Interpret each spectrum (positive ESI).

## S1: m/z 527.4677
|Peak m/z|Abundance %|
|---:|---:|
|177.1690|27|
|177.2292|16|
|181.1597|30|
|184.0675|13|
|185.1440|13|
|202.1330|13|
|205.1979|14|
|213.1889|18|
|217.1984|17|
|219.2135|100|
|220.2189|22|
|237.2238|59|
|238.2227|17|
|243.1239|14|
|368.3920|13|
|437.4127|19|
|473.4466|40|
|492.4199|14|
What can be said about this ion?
Ion formula C32H63O5+; adduct and structure open. A better scan would help confirm this. Some main peaks are unassigned, so the spectrum may be mixed. Observed at 9.6 min.

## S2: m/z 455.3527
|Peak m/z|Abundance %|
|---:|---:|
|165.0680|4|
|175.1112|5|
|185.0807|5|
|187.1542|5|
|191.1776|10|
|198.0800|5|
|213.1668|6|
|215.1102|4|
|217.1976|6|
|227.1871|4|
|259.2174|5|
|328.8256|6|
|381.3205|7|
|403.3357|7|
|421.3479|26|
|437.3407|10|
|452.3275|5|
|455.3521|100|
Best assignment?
Tentative composition C30H47O3+. Observed at 8.1 min.

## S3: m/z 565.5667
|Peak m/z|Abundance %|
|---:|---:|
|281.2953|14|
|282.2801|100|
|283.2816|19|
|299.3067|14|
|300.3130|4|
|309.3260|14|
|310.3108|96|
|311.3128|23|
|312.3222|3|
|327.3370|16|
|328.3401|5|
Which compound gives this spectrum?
Likely N-[2-(hexadecanoylamino)ethyl]octadecanamide, CCCCCCCCCCCCCCCCCC(=O)NCCNC(=O)CCCCCCCCCCCCCCC or a close isomer (C36H72N2O2, [M+H]+). Observed at 9.5 min.
Ranked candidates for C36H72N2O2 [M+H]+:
N-[2-(hexadecanoylamino)ethyl]octadecanamide, CCCCCCCCCCCCCCCCCC(=O)NCCNC(=O)CCCCCCCCCCCCCCC (73%)
something else (27%)
Assigned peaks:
281.2953 = C18H37N2+
282.2801 = C18H36NO+
299.3067 = C18H39N2O+
309.3260 = C20H41N2+
310.3108 = C20H40NO+
327.3370 = C20H43N2O+

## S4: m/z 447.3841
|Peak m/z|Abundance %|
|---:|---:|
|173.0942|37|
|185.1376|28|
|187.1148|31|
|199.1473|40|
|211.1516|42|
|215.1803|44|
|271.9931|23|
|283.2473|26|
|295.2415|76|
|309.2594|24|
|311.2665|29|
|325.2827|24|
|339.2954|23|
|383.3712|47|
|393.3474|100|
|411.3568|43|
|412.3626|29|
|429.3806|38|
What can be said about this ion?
Ion formula C29H51O3+; adduct and structure open. A better scan would help confirm this. Some main peaks are unassigned, so the spectrum may be mixed. Observed at 8.4 min.

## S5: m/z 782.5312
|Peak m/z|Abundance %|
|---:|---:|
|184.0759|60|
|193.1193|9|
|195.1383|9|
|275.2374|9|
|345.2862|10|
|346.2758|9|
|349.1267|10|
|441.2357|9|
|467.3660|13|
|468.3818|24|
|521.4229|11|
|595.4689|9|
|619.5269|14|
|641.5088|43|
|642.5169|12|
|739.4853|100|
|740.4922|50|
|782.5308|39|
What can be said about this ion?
Tentative composition C43H77NO9P+. Observed at 8.3 min.

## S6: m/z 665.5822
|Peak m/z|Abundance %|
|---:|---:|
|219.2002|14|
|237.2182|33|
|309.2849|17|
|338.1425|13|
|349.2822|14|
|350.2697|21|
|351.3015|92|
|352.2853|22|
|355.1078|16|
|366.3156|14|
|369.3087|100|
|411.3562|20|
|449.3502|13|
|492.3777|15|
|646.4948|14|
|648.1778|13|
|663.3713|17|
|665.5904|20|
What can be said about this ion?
Tentative composition C40H77N2O5+. Observed at 9.5 min.

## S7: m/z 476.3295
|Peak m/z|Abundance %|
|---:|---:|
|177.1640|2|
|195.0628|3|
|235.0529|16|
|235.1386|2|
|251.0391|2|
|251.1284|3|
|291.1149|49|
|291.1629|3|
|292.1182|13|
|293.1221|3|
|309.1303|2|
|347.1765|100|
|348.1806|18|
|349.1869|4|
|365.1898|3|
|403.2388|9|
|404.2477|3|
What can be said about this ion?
Tentatively bis(2,4-ditert-butylphenyl) hydrogen phosphite, CC(C)(C)c1ccc(OP(O)Oc2ccc(C(C)(C)C)cc2C(C)(C)C)c(C(C)(C)C)c1 (C28H43O3P, [M+NH4]+). Observed at 9.4 min.
Ranked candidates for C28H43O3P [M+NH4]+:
bis(2,4-ditert-butylphenyl) hydrogen phosphite, CC(C)(C)c1ccc(OP(O)Oc2ccc(C(C)(C)C)cc2C(C)(C)C)c(C(C)(C)C)c1 (56%)
something else (44%)
Assigned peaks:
291.1149 = C16H20O3P+
347.1765 = C20H28O3P+
403.2388 = C24H36O3P+ (C4H11N lost)

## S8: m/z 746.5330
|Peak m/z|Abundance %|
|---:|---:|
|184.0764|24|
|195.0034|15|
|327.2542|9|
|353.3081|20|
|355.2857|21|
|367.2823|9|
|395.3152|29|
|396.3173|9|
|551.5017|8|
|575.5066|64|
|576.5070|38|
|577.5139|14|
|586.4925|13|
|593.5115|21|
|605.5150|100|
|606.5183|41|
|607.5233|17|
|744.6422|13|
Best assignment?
Tentative composition C40H77NO9P+. Class: Glycerophospholipids. Observed at 8.8 min.
Assigned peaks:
184.0764 = C12H10NO+
327.2542 = C19H35O4+
353.3081 = C25H39N+•
355.2857 = C24H37NO+•
367.2823 = C22H39O4+
395.3152 = C24H43O4+
551.5017 = C35H67O4+
586.4925 = C34H69NO4P+
593.5115 = C37H69O5+
605.5150 = C38H69O5+

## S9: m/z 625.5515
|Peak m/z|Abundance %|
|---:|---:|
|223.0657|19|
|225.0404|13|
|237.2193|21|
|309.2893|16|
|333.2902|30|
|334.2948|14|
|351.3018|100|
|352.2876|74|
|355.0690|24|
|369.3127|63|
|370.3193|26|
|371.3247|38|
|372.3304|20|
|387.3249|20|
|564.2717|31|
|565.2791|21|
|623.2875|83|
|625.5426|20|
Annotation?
Tentative composition C37H73N2O5+. A better scan would help confirm this. Observed at 9.1 min.

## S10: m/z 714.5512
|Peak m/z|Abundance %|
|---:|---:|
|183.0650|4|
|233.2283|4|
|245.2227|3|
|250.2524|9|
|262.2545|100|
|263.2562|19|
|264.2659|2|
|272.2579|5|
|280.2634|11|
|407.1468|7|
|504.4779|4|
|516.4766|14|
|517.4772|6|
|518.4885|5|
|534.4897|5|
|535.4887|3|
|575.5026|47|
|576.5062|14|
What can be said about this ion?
Tentative composition C40H76NO9+. A better scan would help confirm this. Observed at 9.5 min.

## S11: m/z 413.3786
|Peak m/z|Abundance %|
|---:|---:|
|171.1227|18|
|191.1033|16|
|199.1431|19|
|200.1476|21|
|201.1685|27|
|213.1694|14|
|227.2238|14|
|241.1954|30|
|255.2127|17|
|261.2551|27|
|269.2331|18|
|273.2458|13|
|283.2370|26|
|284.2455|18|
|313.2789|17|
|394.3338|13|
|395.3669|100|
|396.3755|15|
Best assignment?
Tentative composition C29H49O+. Some main peaks are unassigned, so the spectrum may be mixed. Observed at 8.7 min.

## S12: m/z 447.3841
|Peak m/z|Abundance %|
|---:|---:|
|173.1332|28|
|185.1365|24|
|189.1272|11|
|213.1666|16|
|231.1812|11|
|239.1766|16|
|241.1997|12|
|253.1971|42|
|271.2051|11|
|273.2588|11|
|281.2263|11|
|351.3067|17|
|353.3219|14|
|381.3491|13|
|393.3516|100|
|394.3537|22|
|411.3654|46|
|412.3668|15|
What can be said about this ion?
Ion formula C29H51O3+; adduct and structure open. A better scan would help confirm this. Observed at 9.6 min.

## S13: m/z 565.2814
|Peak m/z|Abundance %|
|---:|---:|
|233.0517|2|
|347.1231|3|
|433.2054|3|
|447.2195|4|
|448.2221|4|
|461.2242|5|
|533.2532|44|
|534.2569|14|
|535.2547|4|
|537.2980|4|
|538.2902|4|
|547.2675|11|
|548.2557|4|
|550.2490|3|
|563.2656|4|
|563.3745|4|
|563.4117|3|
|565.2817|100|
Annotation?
Ion C34H37N4O4+, likely [M+H]+ of C34H36N4O4; structure open. A better scan would help confirm this. Observed at 8.5 min.
Ranked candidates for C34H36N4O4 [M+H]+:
C=Cc1c2[nH]c(c1C)C=C1NC(=C3c4[nH]c(c(C)c4C(=O)C3C(=O)OC)C=c3[nH]c(c(C=O)c3CC)=C2)C(CC)C1C (14%)
C=Cc1c2[nH]c(c1C)C=C1NC(=C3c4[nH]c(c(C)c4C(=O)C3C(=O)OC)C=c3[nH]c(c(C)c3C)=C2)C(CCC=O)C1C (8%)
C=CC1=C(C)c2cc3nc(c4c5[nH]c(cc6[nH]c(cc1n2)c(C)c6CC)c(C)c5COC4=O)C(CCC(=O)OC)C3C (5%)
something else (73%)
Assigned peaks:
448.2221 = C26H30N3O4+
533.2532 = C33H33N4O3+ (CH4O lost)
547.2675 = C34H35N4O3+ (H2O lost)
548.2557 = C34H34N3O4+ (NH3 lost)
565.2817 = precursor

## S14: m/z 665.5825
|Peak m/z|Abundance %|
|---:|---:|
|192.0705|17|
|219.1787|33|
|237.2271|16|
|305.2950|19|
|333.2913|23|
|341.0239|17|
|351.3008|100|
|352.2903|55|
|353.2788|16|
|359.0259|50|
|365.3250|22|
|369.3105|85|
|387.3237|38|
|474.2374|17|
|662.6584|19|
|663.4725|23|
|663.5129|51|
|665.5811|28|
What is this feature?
Tentative composition C40H77N2O5+. Observed at 9.6 min.

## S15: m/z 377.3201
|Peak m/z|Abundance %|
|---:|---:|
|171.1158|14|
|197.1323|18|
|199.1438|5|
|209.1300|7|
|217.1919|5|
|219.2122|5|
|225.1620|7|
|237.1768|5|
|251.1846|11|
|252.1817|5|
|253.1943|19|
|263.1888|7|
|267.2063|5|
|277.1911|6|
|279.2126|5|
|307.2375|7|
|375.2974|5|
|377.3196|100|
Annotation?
Tentative composition C28H41+. Observed at 8.9 min.

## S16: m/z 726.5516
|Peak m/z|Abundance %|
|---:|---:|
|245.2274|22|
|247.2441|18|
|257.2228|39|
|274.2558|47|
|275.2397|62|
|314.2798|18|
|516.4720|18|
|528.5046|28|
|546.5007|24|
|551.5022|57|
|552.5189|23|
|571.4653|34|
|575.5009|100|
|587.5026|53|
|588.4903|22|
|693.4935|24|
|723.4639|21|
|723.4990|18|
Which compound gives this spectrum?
Tentatively the lipid HexCer 35:2;O4 (C41H77NO10, [M+H-H2O]+). Observed at 8.7 min.

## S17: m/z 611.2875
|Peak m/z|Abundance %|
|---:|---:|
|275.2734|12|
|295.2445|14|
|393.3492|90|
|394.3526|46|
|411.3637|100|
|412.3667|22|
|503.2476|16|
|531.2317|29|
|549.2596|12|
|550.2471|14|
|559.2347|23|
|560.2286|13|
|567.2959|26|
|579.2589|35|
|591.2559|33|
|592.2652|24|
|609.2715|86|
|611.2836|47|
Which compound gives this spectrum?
Tentative composition C35H39N4O6+. A better scan would help confirm this. Observed at 8.2 min.

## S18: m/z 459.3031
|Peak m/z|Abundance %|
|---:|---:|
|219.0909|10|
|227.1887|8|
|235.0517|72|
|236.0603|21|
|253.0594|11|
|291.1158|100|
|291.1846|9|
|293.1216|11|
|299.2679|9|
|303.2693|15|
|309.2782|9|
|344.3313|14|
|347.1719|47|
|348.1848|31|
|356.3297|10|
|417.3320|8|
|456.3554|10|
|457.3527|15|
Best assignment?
Tentative composition C28H44O3P+. A better scan would help confirm this. Observed at 9.4 min.

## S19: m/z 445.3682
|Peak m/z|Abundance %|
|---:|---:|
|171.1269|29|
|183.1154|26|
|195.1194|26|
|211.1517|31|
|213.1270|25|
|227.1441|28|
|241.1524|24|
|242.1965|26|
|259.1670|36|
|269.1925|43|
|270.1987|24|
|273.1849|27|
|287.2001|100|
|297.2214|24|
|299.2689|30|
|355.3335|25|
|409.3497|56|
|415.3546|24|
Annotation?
Tentative composition C29H49O3+. Observed at 9.1 min.

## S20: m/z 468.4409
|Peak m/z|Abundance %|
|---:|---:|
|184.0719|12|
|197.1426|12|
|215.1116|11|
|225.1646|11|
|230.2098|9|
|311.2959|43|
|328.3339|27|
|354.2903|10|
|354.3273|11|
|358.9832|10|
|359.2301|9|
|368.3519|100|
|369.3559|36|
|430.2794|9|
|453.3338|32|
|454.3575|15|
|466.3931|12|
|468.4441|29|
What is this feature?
Ion formula C29H58NO3+; adduct and structure open. Observed at 8.2 min.

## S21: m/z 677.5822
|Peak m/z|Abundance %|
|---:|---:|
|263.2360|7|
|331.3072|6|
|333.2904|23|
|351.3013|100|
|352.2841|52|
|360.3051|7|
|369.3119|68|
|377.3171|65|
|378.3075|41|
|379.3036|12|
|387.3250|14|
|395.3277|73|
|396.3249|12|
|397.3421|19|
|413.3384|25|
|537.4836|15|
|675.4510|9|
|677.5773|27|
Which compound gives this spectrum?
Tentatively CCCCCC=CCC=CCCCCCCCCCC(=O)OC(CCCCCCCC)CCCCCCC(=O)NC(CCCN)C(=O)O or a related isomer (C41H76N2O5, [M+H]+). Observed at 9.0 min.
Ranked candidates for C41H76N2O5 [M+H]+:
CCCCCC=CCC=CCCCCCCCCCC(=O)OC(CCCCCCCC)CCCCCCC(=O)NC(CCCN)C(=O)O (17%)
CCCCCC=CCC=CCCCCCCCCCC(=O)OC(CCCCCCC)CCCCCCCC(=O)NC(CCCN)C(=O)O (in silico) (3%)
something else (80%)
Assigned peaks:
263.2360 = C18H31O+
333.2904 = C21H37N2O+
351.3013 = C21H39N2O2+
352.2841 = C21H38NO3+
369.3119 = C21H41N2O3+
377.3171 = C23H41N2O2+
387.3250 = C26H43O2+
395.3277 = C23H43N2O3+
397.3421 = C23H45N2O3+
413.3384 = C23H45N2O4+
677.5773 = precursor

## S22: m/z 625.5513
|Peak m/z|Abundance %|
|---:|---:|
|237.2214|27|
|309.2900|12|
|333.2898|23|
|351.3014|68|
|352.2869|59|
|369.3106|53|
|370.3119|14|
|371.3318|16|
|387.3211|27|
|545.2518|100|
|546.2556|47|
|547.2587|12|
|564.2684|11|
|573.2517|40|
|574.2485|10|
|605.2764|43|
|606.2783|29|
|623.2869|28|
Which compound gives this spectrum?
Ion formula C37H73N2O5+; adduct and structure open. Some main peaks are unassigned, so the spectrum may be mixed. Observed at 8.8 min.

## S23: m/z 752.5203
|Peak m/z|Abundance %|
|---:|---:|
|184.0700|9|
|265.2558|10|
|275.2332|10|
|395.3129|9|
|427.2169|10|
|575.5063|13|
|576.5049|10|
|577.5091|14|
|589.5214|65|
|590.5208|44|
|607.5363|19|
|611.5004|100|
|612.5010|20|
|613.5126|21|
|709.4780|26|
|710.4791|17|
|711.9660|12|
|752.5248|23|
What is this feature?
Tentative composition C42H75NO8P+. Class: Glycerophospholipids. Observed at 9.3 min.
Assigned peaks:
575.5063 = C40H65NO+•
709.4780 = C40H70O8P+ (C2H5N lost)
752.5248 = precursor

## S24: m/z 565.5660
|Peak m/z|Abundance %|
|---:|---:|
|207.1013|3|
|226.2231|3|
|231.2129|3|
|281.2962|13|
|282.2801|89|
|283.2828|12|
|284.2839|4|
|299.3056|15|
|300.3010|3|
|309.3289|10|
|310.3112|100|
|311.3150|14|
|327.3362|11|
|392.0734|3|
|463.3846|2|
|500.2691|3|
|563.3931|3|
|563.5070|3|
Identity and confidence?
Likely N-[2-(hexadecanoylamino)ethyl]octadecanamide, CCCCCCCCCCCCCCCCCC(=O)NCCNC(=O)CCCCCCCCCCCCCCC or a close isomer (C36H72N2O2, [M+H]+). Observed at 9.4 min.
Ranked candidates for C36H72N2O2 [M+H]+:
N-[2-(hexadecanoylamino)ethyl]octadecanamide, CCCCCCCCCCCCCCCCCC(=O)NCCNC(=O)CCCCCCCCCCCCCCC (72%)
something else (28%)
Assigned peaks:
281.2962 = C18H37N2+
282.2801 = C18H36NO+
299.3056 = C18H39N2O+
310.3112 = C20H40NO+
327.3362 = C20H43N2O+

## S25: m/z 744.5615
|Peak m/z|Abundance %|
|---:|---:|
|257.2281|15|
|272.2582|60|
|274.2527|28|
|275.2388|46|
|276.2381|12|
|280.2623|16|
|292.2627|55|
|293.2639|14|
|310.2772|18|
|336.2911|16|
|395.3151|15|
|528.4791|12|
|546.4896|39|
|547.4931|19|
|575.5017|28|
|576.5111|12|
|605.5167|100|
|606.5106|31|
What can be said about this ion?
Ion formula C41H78NO10+; adduct and structure open. Class: Sphingolipids. Observed at 8.7 min.
Assigned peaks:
272.2582 = C16H34NO2+
274.2527 = C19H32N+
280.2623 = C18H34NO+
292.2627 = C19H34NO+
395.3151 = C24H43O4+
546.4896 = C35H64NO3+
575.5017 = C37H67O4+
606.5106 = C37H68NO5+

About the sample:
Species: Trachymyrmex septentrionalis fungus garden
Instrument: maXis
This injection: material: fungus garden; extract: dichloromethane/methanol; method: C18 reversed phase, ESI, maXis Q-TOF
Project: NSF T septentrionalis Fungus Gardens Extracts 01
